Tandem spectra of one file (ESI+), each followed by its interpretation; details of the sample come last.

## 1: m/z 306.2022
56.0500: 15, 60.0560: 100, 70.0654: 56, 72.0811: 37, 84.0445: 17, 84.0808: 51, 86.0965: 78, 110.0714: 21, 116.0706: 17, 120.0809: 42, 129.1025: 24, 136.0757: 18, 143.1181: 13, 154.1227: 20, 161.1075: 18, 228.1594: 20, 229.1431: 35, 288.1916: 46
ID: Tentative composition C13H28N3O5+. Likely class: Carboxylic acids and derivatives. It comes off at 2.2 min.

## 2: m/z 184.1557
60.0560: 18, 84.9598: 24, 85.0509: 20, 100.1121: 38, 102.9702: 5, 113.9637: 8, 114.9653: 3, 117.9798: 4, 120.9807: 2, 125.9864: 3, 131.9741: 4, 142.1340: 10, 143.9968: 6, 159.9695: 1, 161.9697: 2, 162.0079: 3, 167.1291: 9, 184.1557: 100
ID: Neutral losses: NH3 to 167.1291. Small ions: 167.1291 C8H15N4+, 142.1340 C7H16N3+. It comes off at 1.9 min.

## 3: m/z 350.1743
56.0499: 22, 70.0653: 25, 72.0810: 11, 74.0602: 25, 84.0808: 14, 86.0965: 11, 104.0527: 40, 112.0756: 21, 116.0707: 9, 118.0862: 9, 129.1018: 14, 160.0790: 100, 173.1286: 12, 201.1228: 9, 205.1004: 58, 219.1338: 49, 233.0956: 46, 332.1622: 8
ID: Tentatively Met-Thr-Val, CSCCC(N)C(=O)NC(C(=O)NC(C(=O)O)C(C)C)C(C)O or a related isomer (C14H27N3O5S, [M+H]+). It comes off at 1.8 min.
Chance of each structure for C14H27N3O5S [M+H]+: Met-Thr-Val, CSCCC(N)C(=O)NC(C(=O)NC(C(=O)O)C(C)C)C(C)O: 0.61; not listed: 0.39

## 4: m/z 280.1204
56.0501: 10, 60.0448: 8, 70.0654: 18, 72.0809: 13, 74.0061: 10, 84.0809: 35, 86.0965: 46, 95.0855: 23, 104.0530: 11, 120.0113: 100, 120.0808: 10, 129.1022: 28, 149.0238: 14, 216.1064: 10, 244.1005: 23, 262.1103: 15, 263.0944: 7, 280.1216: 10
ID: Ranked ion formulas (unconfirmed): C11H22NO5S+, score 0.88. The first would be C11H21NO5S as [M+H]+. Neutral losses: H2O to 262.1103, 2 H2O to 244.1005. Small ions: 95.0855 C7H11+, 86.0965 C5H12N+, 84.0809 C5H10N+. It comes off at 2.2 min.

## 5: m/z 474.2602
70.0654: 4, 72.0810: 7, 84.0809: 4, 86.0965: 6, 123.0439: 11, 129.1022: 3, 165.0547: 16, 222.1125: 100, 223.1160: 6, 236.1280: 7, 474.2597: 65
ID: [M+H]+ of C25H35N3O6, probably Di-dihydrocaffeoyl spermidine, O=C(CCc1ccc(O)c(O)c1)NCCCCNCCCNC(=O)CCc1ccc(O)c(O)c1. It comes off at 2.4 min.
Chance of each structure for C25H35N3O6 [M+H]+: Di-dihydrocaffeoyl spermidine, O=C(CCc1ccc(O)c(O)c1)NCCCCNCCCNC(=O)CCc1ccc(O)c(O)c1: 0.81; NCCCCN(CCCNC(=O)CCc1ccc(O)c(O)c1)C(=O)CCc1ccc(O)c(O)c1: 0.06; NCCCNCCCCN(C(=O)CCc1ccc(O)c(O)c1)C(=O)CCc1ccc(O)c(O)c1: 0.03; NCCCN(CCCCNC(=O)CCc1ccc(O)c(O)c1)C(=O)CCc1ccc(O)c(O)c1: 0.03; not listed: 0.07

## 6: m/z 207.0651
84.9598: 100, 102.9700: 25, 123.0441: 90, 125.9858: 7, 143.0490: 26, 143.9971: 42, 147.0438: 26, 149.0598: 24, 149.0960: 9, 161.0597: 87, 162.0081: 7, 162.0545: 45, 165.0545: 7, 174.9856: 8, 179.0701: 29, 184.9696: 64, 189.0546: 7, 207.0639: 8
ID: Probably not a sample metabolite as such: calcium adduct ion, CaC5H15N2O4+. This scan alone may not settle the call. It comes off at 1.7 min.

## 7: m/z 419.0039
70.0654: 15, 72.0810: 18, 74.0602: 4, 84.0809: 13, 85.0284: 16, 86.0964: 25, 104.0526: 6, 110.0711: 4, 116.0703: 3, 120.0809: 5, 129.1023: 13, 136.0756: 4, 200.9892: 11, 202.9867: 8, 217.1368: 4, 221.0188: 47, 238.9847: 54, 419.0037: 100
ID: Small ions: 86.0964 C5H12N+, 85.0284 C4H5O2+, 72.0810 C4H10N+. It comes off at 2.3 min.

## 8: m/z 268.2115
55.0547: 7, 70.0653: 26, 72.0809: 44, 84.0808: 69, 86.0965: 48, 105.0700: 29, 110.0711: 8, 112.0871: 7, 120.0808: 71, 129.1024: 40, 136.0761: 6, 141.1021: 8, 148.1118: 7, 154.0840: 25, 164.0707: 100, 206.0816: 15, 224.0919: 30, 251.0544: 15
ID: Tentative composition C12H30NO5+. The call may need more than this one scan. It comes off at 2.2 min.

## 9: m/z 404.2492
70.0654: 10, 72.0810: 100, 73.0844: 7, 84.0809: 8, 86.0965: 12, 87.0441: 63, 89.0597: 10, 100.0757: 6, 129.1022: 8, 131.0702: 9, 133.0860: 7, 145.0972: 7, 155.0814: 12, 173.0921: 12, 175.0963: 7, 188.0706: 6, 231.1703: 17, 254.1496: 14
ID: Tentative composition C16H38NO10+. Another ion of the same compound would help confirm this. It comes off at 2.3 min.

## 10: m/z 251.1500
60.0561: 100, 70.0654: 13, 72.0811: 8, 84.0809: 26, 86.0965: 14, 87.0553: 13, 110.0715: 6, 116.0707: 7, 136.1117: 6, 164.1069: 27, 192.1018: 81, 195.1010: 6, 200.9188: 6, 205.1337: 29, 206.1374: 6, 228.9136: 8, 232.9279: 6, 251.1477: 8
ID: Tentative composition C12H19N4O2+. It comes off at 2.0 min.

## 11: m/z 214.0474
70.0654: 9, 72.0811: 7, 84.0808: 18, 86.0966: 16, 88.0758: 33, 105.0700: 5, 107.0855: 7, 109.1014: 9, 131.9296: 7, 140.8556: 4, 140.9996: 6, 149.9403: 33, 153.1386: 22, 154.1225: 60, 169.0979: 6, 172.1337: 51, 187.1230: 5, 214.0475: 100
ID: Composition C10H9NNaO3+; not identified further. Another ion of the same compound would help confirm this. Some main peaks are unassigned, so the spectrum may be mixed. It comes off at 2.3 min.

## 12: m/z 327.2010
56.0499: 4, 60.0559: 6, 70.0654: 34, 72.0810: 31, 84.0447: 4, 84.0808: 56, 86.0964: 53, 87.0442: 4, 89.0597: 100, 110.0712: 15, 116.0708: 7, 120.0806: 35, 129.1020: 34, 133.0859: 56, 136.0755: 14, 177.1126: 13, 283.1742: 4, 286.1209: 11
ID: Small ions: 133.0859 C6H13O3+, 89.0597 C4H9O2+, 84.0808 C5H10N+. It comes off at 2.3 min.

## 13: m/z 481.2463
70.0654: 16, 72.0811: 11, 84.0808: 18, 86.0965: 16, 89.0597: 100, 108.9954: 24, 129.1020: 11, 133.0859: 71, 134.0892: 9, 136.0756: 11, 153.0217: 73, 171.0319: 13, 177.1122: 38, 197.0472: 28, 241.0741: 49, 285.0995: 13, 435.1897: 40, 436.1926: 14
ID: Small ions: 133.0859 C6H13O3+, 89.0597 C4H9O2+, 84.0808 C5H10N+. It comes off at 2.0 min.

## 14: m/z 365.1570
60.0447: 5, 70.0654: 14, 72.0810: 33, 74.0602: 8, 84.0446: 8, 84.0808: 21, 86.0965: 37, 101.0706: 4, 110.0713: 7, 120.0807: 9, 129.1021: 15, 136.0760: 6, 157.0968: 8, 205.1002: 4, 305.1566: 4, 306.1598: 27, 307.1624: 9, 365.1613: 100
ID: Small ions: 86.0965 C5H12N+, 84.0808 C5H10N+, 72.0810 C4H10N+. It comes off at 2.2 min.

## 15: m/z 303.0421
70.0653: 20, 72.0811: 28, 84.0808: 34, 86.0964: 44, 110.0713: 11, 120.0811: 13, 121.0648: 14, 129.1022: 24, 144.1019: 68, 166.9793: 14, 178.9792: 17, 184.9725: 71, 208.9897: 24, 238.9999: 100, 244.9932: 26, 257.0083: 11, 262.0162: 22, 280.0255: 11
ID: Small ions: 86.0964 C5H12N+, 84.0808 C5H10N+, 72.0811 C4H10N+. It comes off at 2.4 min.

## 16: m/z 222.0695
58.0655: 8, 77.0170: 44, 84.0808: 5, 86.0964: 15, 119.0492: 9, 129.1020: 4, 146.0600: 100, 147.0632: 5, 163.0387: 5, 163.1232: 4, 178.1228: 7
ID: Ion C10H12N3OS+, likely [M+H]+ of C10H11N3OS; structure open. It comes off at 2.0 min.

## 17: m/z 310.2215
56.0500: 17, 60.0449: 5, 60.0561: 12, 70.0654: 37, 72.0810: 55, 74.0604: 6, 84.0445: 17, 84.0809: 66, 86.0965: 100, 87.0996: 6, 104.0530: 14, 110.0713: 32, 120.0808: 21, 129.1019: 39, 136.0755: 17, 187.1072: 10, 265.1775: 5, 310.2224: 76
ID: Ranked ion formulas (unconfirmed): C14H32NO6+, score 0.28. Small ions: 86.0965 C5H12N+, 84.0809 C5H10N+, 72.0810 C4H10N+. It comes off at 2.3 min.

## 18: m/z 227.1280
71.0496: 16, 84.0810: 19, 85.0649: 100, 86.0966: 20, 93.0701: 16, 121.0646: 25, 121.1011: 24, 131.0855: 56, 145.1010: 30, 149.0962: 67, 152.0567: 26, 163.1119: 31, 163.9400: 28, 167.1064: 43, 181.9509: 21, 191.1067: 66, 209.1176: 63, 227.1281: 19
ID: Neutral losses: H2O to 209.1176, 2 H2O to 191.1067, C2H4O2 to 167.1064, CH2O2 + H2O to 163.1119. Small ions: 163.1119 C11H15O+, 149.0962 C10H13O+, 85.0649 C5H9O+. It comes off at 2.1 min.

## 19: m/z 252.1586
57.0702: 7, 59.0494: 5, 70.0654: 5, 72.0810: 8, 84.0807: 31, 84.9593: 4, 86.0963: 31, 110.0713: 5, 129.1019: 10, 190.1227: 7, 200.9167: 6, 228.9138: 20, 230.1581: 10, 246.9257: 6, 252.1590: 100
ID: Tentative composition C14H22NO3+. Another ion of the same compound would help confirm this. It comes off at 1.8 min.

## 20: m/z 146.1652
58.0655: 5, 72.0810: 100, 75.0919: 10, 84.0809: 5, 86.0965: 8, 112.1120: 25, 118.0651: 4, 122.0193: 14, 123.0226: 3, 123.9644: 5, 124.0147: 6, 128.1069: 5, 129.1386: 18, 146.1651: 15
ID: Tentative composition C7H20N3+. The call may need more than this one scan. It comes off at 1.9 min.
Chance of each structure for C7H19N3 [M+H]+: spermidine, NCCCCNCCCN: 0.50; not listed: 0.50

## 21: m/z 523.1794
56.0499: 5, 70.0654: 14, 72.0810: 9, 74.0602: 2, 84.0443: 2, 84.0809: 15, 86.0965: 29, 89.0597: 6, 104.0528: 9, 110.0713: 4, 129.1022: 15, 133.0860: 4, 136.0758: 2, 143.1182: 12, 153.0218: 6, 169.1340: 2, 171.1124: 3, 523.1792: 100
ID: Small ions: 129.1022 C6H13N2O+, 86.0965 C5H12N+, 84.0809 C5H10N+. It comes off at 2.3 min.

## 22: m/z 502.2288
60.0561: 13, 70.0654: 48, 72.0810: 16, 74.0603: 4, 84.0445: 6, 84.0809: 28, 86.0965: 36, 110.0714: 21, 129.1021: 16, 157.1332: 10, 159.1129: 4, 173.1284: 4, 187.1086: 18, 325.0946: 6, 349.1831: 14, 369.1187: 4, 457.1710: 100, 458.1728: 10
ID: Ranked ion formulas (unconfirmed): C24H32N5O7+, score 0.12. Neutral losses: C2H7N to 457.1710. Small ions: 86.0965 C5H12N+, 84.0809 C5H10N+, 70.0654 C4H8N+. It comes off at 2.1 min.

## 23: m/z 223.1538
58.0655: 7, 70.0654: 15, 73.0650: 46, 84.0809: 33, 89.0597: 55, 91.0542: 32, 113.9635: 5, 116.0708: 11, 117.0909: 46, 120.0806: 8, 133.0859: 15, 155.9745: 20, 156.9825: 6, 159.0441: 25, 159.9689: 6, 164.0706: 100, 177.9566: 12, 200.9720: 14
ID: Small ions: 117.0909 C6H13O2+, 89.0597 C4H9O2+, 73.0650 C4H9O+. It comes off at 2.2 min.

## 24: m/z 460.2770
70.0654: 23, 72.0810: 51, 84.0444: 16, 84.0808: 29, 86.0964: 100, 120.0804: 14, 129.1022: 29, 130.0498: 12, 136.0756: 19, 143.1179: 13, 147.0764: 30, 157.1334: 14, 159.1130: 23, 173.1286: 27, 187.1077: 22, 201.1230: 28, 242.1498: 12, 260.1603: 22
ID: Ion C20H38N5O7+, likely [M+H]+ of C20H37N5O7; structure open. This scan alone may not settle the call. It comes off at 2.4 min.

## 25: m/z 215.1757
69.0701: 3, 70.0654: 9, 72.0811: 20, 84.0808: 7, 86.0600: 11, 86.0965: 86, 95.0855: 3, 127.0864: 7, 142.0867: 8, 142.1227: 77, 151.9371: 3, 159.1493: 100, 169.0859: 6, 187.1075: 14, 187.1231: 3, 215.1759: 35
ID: [M+H]+ of C11H22N2O2, probably N-[5-(propanoylamino)pentyl]propanamide, CCC(=O)NCCCCCNC(=O)CC. It comes off at 2.1 min.
Chance of each structure for C11H22N2O2 [M+H]+: N-[5-(propanoylamino)pentyl]propanamide, CCC(=O)NCCCCCNC(=O)CC: 0.73; not listed: 0.27

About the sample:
Organism or sample type: Homo sapiens
MS platform: Q Exactive
Preparation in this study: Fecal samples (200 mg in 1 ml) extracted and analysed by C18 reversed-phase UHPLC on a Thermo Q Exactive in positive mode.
Treatment: stored in buffer
Material: stool
Method: C18 RP UHPLC positive, Q Exactive
Dataset: Neurogerm Core buffer-stored samples.
